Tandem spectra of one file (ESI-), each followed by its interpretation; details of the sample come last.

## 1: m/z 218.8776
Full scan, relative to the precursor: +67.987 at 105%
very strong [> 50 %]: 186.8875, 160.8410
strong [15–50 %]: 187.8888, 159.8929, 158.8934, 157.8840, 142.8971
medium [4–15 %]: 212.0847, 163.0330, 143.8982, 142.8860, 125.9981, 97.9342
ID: Reads as inorganic or metal-containing ion. RT = 2140 s Collision energy 21.5.

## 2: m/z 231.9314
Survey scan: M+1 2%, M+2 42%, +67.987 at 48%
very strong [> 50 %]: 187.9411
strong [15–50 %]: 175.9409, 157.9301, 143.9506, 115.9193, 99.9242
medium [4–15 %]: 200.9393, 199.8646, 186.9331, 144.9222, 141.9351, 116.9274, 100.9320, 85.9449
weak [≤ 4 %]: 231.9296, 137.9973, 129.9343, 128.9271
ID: Reads as inorganic or metal-containing ion. RT = 2144 s Collision energy 21.5.

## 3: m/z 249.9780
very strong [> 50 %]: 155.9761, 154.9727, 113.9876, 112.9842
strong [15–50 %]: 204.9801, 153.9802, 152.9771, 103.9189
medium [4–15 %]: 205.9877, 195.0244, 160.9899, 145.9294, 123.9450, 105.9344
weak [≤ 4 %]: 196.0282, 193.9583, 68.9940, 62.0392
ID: Reads as inorganic or metal-containing ion. The spectrum may be mixed. RT = 2143 s Collision energy 21.5.

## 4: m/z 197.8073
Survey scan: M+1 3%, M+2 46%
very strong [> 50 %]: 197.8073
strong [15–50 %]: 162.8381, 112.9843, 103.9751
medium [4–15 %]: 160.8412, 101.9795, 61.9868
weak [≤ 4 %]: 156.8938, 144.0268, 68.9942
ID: Reads as inorganic or metal-containing ion. RT = 2140 s Collision energy 21.5.

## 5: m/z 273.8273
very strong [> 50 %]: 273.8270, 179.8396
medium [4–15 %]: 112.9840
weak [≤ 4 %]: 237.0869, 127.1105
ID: Reads as inorganic or metal-containing ion. RT = 2140 s Collision energy 21.5.

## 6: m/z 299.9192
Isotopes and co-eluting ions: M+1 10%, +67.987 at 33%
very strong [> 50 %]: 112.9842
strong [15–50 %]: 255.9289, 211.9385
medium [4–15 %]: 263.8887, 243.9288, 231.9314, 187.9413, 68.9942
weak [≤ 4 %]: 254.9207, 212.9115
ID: Reads as inorganic or metal-containing ion. RT = 2138 s Collision energy 21.5.

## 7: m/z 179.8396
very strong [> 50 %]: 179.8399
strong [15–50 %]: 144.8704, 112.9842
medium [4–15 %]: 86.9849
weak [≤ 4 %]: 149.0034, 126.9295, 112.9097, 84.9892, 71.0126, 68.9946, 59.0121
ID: Reads as inorganic or metal-containing ion. RT = 2142 s Collision energy 21.5.

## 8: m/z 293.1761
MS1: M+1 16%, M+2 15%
very strong [> 50 %]: 260.8779, 236.1053 [C13H16O4-•], 221.1542 [C14H21O2- loss of C3H4O2]
strong [15–50 %]: 293.1764 [precursor], 112.9841
medium [4–15 %]: 236.1295, 220.1464, 166.8901, 71.0123
ID: C17H25O4-; most likely C17H26O4 as [M-H]-. No structure assigned. This scan alone may not settle the call. RT = 2136 s Collision energy 21.5.

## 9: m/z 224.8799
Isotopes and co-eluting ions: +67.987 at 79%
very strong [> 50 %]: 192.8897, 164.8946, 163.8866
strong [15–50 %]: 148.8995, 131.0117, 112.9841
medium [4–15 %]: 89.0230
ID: Reads as inorganic or metal-containing ion. RT = 2144 s Collision energy 21.5.

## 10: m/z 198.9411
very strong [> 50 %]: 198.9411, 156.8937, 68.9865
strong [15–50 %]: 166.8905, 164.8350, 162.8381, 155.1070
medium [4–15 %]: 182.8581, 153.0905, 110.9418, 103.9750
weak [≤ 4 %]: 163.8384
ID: Reads as inorganic or metal-containing ion. The spectrum may be mixed. RT = 2135 s Collision energy 21.5.

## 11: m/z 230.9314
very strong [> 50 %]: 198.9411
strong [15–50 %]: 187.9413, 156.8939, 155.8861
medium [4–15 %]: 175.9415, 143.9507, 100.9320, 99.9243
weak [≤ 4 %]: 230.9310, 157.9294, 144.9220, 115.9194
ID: Reads as inorganic or metal-containing ion. RT = 2138 s Collision energy 21.5.

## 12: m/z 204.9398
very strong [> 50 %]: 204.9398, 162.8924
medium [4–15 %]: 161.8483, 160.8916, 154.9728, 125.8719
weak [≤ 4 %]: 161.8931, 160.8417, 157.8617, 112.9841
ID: Reads as inorganic or metal-containing ion. RT = 2143 s Collision energy 21.5.

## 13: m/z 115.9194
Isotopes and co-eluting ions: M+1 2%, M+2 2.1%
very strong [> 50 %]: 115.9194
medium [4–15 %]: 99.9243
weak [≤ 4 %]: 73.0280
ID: Reads as inorganic or metal-containing ion. This scan alone may not settle the call. RT = 2141 s Collision energy 21.5.

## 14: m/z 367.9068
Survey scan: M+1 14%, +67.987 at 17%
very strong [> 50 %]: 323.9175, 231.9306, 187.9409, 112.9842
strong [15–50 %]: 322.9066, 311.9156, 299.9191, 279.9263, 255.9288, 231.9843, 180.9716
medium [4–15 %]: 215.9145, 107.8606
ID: Reads as inorganic or metal-containing ion. RT = 2142 s Collision energy 21.5.

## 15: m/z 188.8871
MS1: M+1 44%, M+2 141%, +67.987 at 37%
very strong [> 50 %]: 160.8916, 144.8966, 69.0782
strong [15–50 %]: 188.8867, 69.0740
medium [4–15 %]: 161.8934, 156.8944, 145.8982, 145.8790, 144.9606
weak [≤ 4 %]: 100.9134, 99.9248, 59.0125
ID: Reads as inorganic or metal-containing ion. RT = 2135 s Collision energy 21.5.

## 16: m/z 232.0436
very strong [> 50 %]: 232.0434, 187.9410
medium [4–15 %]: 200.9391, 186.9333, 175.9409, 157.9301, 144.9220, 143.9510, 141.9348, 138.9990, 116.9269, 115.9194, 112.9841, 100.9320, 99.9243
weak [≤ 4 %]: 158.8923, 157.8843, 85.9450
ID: Reads as inorganic or metal-containing ion. The spectrum may be mixed. RT = 2143 s Collision energy 21.5.

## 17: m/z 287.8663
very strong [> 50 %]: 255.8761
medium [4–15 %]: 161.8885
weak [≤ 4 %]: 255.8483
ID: Reads as inorganic or metal-containing ion. This scan alone may not settle the call. RT = 2137 s Collision energy 21.5.

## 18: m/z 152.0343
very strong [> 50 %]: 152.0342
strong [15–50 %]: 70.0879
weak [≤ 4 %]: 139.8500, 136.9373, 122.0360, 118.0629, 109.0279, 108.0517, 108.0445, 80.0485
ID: Neutral losses: HNCO to 109.0279, CO2 to 108.0445. RT = 2137 s Collision energy 21.5.

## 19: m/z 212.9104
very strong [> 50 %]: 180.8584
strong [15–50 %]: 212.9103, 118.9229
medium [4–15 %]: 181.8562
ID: Reads as inorganic or metal-containing ion. The spectrum may be mixed. RT = 2138 s Collision energy 21.5.

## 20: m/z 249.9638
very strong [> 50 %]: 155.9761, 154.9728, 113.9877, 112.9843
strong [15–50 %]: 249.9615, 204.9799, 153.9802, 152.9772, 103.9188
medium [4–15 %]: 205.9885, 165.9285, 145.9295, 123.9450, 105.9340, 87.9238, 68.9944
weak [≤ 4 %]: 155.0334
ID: Reads as inorganic or metal-containing ion. The spectrum may be mixed. RT = 2143 s Collision energy 21.5.

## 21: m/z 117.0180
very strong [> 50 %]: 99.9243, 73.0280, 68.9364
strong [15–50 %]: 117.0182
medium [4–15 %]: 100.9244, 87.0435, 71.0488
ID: Reads as inorganic or metal-containing ion. The spectrum may be mixed. RT = 2145 s Collision energy 21.5.

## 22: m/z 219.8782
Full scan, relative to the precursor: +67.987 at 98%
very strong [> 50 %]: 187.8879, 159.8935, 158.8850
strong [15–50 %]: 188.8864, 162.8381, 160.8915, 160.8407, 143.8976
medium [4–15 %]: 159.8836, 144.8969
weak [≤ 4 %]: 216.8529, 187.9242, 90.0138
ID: Reads as inorganic or metal-containing ion. RT = 2141 s Collision energy 21.5.

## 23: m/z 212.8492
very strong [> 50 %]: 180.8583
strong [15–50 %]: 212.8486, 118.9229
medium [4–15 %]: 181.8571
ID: Reads as inorganic or metal-containing ion. RT = 2145 s Collision energy 21.5.

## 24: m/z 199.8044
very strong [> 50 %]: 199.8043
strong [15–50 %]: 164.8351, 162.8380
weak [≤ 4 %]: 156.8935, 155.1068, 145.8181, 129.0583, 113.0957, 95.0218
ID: Reads as inorganic or metal-containing ion. This scan alone may not settle the call. RT = 2145 s Collision energy 21.5.

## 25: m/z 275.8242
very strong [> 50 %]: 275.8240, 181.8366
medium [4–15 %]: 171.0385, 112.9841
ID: Reads as inorganic or metal-containing ion. This scan alone may not settle the call. RT = 2139 s Collision energy 21.5.

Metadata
Organism or sample type: Solanum lycopersicum
Mass spectrometer: Thermo Q Exactive Plus Orbitrap
Study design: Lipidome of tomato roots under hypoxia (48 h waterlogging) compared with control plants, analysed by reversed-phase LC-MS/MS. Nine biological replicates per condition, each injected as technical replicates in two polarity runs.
Run details: strain: Moneymaker; extract: isopropanol/chloroform/methanol lipid extraction; material: roots; treatment: control (no waterlogging); method: C30 reversed phase, negative mode
Study: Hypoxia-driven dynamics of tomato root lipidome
